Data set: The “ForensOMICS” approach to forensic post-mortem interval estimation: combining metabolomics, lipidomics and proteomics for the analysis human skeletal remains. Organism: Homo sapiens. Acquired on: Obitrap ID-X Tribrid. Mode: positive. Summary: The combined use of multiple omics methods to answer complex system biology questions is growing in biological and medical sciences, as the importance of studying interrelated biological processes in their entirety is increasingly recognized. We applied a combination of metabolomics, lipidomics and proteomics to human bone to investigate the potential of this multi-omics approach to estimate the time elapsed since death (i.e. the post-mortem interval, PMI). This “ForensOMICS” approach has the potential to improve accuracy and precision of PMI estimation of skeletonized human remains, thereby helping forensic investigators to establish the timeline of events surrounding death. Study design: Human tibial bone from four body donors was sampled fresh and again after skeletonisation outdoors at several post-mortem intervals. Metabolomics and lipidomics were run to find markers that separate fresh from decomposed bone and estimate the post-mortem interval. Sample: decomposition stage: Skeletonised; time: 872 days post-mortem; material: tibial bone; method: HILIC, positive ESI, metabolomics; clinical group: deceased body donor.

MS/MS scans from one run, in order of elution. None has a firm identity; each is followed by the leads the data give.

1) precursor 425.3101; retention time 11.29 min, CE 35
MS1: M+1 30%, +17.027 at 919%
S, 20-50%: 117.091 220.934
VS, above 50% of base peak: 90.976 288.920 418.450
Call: Tentative composition C21H45O8+. A better scan would help confirm this. Some main peaks are unassigned, so the spectrum may be mixed.

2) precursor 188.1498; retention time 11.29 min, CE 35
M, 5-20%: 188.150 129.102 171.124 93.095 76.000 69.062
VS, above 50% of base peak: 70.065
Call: C7H18N5O+; most likely C7H17N5O as [M+H]+. No structure assigned. Confidence 0.88.
Peak assignments: m/z 70.065 C4H8N+ | m/z 129.102 C6H13N2O+ loss of CH5N3 | m/z 171.124 C7H15N4O+ loss of NH3 | m/z 188.150 precursor

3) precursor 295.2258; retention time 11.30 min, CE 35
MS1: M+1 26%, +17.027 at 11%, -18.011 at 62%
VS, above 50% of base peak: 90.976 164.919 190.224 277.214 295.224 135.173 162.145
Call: Tentative composition C18H31O3+. Some main peaks are unassigned, so the spectrum may be mixed.

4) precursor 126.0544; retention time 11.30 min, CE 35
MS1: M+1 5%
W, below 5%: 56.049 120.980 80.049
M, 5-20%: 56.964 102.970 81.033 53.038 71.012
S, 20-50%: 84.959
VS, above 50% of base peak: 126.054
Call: C6H8NO2+; most likely C6H7NO2 as [M+H]+. No structure assigned.

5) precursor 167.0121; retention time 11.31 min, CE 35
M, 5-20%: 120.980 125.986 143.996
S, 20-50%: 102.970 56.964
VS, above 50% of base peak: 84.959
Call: Reads as calcium adduct ion (CaC5H7N2O2+). Confidence 0.75.

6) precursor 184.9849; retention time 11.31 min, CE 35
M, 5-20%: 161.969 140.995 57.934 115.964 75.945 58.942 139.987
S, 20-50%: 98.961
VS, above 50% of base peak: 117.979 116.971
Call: Reads as inorganic or metal-containing ion. Confidence 0.80.

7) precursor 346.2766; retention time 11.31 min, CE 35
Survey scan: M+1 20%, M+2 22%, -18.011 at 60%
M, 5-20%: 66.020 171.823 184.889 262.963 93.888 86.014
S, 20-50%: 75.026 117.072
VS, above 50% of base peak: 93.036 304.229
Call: Losses from the precursor: C3H6 to 304.229. Candidate ion formulas, none certain: C19H40NO2S+ (67% of fragment height). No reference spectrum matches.

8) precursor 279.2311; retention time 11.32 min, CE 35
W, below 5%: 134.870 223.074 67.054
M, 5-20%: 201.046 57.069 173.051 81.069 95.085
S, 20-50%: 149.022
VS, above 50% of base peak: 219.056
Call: Ion formula C18H31O2+; adduct and structure open. Another ion of the same compound would help confirm this. The spectrum may be mixed.

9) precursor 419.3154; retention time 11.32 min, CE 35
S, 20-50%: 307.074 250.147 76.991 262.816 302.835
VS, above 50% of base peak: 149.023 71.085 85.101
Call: Ion formula C26H43O4+; adduct and structure open. Class: Benzene and substituted derivatives. A better scan would help confirm this. Confidence 0.93.
Chance of each structure for C26H42O4 [M+H]+: 21% Diisononyl phthalate, CC(C)CCCCCCOC(=O)c1ccccc1C(=O)OCCCCCCC(C)C | 5% bis(2,6-dimethylheptyl) benzene-1,2-dicarboxylate, CC(C)CCCC(C)COC(=O)c1ccccc1C(=O)OCC(C)CCCC(C)C | 4% Dinonyl phthalate, CCCCCCCCCOC(=O)c1ccccc1C(=O)OCCCCCCCCC | 4% Octyl decyl phthalate, CCCCCCCCCCOC(=O)c1ccccc1C(=O)OCCCCCCCC | 3% bis(4,5-dimethylheptyl) benzene-1,2-dicarboxylate, CCC(C)C(C)CCCOC(=O)c1ccccc1C(=O)OCCCC(C)C(C)CC | 63% other
Peak assignments: m/z 71.085 C5H11+ | m/z 85.101 C6H13+ | m/z 149.023 C8H5O3+

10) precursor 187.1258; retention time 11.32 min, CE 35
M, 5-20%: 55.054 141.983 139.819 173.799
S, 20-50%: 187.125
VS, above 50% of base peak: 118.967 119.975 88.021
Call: Ion formula C9H19N2S+; adduct and structure open. A better scan would help confirm this. Some main peaks are unassigned, so the spectrum may be mixed.

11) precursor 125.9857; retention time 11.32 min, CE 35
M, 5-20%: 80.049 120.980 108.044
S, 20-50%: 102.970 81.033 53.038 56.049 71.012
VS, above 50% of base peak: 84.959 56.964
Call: Reads as calcium adduct ion (CaC3H4NO2+). Confidence 0.65. The spectrum may be mixed.

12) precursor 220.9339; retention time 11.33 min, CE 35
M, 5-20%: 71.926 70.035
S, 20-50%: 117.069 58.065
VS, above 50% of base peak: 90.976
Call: No confident formula. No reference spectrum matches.

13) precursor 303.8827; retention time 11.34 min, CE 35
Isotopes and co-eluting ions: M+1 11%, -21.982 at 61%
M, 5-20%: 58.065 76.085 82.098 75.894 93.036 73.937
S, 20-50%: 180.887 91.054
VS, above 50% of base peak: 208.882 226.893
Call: Reads as inorganic or metal-containing ion. Confidence 0.80.

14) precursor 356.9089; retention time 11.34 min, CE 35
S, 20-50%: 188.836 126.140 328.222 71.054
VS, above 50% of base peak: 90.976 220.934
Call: Reads as inorganic or metal-containing ion. Confidence 0.65.

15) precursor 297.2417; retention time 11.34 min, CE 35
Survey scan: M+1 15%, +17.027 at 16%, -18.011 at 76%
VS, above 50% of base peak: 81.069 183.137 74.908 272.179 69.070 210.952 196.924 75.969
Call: A weak lead: FA 18:2;O, C18H32O3, [M+H]+. Some main peaks are unassigned, so the spectrum may be mixed.
